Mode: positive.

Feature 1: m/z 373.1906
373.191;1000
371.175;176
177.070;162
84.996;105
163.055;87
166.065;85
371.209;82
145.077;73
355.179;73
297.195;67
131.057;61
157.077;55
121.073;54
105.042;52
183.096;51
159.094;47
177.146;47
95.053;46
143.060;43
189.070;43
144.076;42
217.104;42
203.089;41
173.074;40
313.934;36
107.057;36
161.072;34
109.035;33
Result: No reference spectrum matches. No confident formula. Mass differences fit H2O to 355.179. By mass alone: 144.076 C5H10N3O2+, 143.060 C9H7N2+. Retention time: 2.1 min.

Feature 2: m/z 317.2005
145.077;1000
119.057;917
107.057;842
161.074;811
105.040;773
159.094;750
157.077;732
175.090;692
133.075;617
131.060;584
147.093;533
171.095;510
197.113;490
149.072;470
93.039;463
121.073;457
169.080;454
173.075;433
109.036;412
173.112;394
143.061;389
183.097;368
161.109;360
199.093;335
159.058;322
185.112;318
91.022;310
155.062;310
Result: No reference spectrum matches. No confident formula. By mass alone: 143.061 C9H7N2+, 131.060 C8H7N2+. Retention time: 2.4 min.

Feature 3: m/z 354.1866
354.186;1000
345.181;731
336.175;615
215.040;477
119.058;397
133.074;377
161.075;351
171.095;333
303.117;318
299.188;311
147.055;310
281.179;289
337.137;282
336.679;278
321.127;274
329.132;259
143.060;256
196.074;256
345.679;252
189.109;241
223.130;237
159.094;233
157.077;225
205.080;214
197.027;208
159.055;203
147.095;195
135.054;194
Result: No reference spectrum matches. No confident formula. Mass differences fit H2O to 336.175. By mass alone: 143.060 C9H7N2+. Retention time: 2.1 min.

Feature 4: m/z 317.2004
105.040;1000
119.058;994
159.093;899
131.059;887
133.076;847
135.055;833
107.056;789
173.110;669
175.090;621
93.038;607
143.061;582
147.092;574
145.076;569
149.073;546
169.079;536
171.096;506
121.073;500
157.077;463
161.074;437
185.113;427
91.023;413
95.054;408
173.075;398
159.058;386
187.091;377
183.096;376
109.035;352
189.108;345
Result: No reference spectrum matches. No confident formula. By mass alone: 133.076 C8H9N2+. Retention time: 2.4 min.

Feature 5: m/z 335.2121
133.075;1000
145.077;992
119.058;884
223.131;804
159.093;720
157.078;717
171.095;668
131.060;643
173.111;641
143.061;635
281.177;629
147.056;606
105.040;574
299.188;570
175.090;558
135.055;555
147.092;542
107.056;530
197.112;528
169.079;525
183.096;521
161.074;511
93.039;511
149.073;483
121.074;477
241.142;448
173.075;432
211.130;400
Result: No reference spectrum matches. No confident formula. By mass alone: 143.061 C9H7N2+, 131.060 C8H7N2+. Retention time: 2.2 min.

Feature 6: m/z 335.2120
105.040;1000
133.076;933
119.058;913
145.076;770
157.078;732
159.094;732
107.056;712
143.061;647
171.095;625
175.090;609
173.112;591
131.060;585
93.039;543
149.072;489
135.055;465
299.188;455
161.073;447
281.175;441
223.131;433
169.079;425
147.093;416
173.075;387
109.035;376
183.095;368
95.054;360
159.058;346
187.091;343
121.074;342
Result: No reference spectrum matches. No confident formula. By mass alone: 143.061 C9H7N2+, 133.076 C8H9N2+. Retention time: 2.1 min.

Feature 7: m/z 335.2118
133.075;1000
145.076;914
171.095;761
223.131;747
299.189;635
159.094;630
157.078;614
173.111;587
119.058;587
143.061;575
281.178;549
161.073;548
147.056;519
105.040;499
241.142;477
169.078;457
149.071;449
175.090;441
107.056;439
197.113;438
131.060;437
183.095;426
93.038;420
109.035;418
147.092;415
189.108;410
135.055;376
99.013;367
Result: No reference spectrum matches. No confident formula. Mass differences fit 3 H2O to 281.178. By mass alone: 143.061 C9H7N2+. Retention time: 2.1 min.

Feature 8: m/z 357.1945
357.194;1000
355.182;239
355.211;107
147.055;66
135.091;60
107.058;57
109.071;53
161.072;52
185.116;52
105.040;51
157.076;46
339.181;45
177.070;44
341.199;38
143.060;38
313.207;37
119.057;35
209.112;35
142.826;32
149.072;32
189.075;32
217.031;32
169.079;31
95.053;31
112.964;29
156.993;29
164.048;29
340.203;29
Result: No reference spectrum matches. No confident formula. By mass alone: 157.076 C10H9N2+, 143.060 C9H7N2+, 135.091 C8H11N2+. Retention time: 2.4 min.

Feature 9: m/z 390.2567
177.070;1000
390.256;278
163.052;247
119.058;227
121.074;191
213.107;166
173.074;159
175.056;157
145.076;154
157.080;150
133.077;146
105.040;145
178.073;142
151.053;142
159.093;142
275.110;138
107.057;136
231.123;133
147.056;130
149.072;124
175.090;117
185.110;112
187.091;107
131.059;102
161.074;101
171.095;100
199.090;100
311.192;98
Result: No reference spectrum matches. No confident formula. Retention time: 2.4 min.

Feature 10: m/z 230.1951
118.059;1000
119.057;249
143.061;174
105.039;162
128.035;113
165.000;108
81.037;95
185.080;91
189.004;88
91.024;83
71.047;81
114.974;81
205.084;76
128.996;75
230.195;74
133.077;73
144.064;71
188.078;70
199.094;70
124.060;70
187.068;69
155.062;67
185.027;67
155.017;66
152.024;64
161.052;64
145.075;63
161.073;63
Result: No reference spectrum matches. No confident formula. Retention time: 2.3 min.

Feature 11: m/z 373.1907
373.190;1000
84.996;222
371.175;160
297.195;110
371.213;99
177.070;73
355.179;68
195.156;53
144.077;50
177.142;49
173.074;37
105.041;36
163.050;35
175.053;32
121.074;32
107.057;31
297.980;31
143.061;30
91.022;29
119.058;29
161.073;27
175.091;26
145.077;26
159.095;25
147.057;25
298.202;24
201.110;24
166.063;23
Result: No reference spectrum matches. No confident formula. Mass differences fit H2O to 355.179. By mass alone: 144.077 C5H10N3O2+. Retention time: 2.1 min.

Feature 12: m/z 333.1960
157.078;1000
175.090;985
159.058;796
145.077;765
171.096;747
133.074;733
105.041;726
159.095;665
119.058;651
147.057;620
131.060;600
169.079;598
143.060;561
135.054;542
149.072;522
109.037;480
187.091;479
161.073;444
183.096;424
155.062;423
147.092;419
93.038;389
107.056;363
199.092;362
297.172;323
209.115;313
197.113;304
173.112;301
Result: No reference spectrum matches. No confident formula. By mass alone: 131.060 C8H7N2+. Retention time: 2.4 min.

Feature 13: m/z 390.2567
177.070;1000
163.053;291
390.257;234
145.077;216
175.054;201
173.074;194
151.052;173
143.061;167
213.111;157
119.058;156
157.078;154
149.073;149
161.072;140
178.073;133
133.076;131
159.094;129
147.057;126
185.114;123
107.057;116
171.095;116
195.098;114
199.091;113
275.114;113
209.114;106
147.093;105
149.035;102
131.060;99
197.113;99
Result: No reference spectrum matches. No confident formula. By mass alone: 133.076 C8H9N2+. Retention time: 2.4 min.

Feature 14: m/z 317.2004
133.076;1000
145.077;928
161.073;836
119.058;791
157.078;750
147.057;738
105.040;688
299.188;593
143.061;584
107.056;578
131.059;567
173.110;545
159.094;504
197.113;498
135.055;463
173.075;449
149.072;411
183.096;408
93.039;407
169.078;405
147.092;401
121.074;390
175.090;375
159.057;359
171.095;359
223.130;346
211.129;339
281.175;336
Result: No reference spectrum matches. No confident formula. By mass alone: 143.061 C9H7N2+, 133.076 C8H9N2+. Retention time: 2.1 min.

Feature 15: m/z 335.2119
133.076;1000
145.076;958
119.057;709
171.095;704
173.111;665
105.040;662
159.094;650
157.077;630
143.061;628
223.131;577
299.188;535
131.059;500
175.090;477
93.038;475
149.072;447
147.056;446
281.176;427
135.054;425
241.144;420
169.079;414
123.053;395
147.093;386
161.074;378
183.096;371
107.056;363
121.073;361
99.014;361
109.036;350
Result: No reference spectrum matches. No confident formula. By mass alone: 143.061 C9H7N2+, 133.076 C8H9N2+. Retention time: 2.1 min.

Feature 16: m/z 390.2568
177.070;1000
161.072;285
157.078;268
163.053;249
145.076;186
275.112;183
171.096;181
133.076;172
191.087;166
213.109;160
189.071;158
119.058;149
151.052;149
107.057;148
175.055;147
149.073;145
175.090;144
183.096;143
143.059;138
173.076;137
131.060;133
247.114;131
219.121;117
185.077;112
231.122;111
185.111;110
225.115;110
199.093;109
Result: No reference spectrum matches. No confident formula. By mass alone: 133.076 C8H9N2+, 131.060 C8H7N2+. Retention time: 2.4 min.

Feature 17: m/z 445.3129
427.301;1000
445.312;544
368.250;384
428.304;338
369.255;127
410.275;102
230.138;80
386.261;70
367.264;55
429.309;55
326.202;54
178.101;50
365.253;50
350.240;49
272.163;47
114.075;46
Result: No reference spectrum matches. No confident formula. Mass differences fit H2O to 427.301, H2O + NH3 to 410.275. Retention time: 2.3 min.

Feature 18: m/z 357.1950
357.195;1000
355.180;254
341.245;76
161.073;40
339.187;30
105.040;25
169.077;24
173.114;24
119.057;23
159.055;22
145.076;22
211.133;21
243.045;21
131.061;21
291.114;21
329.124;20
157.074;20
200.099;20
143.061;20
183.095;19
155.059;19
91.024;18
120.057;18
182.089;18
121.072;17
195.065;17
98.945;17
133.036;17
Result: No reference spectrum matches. No confident formula. Retention time: 2.3 min.

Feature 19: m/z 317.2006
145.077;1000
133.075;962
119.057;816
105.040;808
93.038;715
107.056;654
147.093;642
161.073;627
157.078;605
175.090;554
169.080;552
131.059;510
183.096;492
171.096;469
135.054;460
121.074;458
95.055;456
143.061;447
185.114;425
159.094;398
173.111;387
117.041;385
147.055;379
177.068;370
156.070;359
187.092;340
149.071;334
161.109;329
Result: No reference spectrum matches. No confident formula. By mass alone: 143.061 C9H7N2+. Retention time: 2.4 min.

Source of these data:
Sample origin: Sarcophyton trocheliophorum
Instrument: maXis
Method: C18 reverse phase, ESI positive, maXis
Material: soft coral tissue, dried
Latitude and longitude as deposited: 7.31 N, 134.52 E
Extract: dichloromethane-methanol (1:1)
Title: Sarcophyton coral samples from Palau
MassIVE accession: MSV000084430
